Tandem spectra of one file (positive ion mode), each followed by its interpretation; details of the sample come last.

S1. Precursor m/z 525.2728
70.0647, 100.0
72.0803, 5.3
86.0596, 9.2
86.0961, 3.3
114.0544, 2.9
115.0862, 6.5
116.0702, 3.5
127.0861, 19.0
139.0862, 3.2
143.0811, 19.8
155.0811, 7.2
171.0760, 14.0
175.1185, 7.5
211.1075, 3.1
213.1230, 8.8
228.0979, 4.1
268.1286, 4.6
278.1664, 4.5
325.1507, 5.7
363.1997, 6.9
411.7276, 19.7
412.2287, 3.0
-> Fragments with one fitting formula: 171.0760 C7H11N2O3+, 155.0811 C7H11N2O2+, 143.0811 C6H11N2O2+, 127.0861 C6H11N2O+, 115.0862 C5H11N2O+, 86.0596 C4H8NO+, 72.0803 C4H10N+, 70.0647 C4H8N+. RT = 2.7 min

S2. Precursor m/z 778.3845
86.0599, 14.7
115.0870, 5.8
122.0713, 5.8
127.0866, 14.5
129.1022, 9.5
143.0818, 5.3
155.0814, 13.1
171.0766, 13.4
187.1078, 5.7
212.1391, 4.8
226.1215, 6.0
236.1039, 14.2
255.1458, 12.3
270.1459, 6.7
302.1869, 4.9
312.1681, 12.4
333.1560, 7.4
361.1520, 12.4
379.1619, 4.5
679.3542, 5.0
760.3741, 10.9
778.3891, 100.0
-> Losses from the precursor: H2O to 760.3741. Fragments with one fitting formula: 171.0766 C7H11N2O3+, 155.0814 C7H11N2O2+, 143.0818 C6H11N2O2+, 129.1022 C6H13N2O+, 127.0866 C6H11N2O+, 122.0713 C6H8N3+, 115.0870 C5H11N2O+, 86.0599 C4H8NO+. RT = 2.7 min

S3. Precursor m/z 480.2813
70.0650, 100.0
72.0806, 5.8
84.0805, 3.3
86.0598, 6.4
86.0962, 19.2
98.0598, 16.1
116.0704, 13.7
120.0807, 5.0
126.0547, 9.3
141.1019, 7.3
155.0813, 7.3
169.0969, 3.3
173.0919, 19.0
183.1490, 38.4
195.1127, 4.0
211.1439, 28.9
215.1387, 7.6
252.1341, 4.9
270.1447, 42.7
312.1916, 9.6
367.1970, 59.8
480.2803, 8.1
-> Fragments with one fitting formula: 173.0919 C7H13N2O3+, 155.0813 C7H11N2O2+, 141.1019 C7H13N2O+, 126.0547 C6H8NO2+, 116.0704 C5H10NO2+, 98.0598 C5H8NO+, 86.0962 C5H12N+, 86.0598 C4H8NO+, 72.0806 C4H10N+, 70.0650 C4H8N+. RT = 2.7 min

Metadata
Source: Burkholderia
MS platform: Orbitrap ID-X
Method: Orbitrap ID-X LC-MS/MS
Medium: M9
Extract: XAD resin
Study: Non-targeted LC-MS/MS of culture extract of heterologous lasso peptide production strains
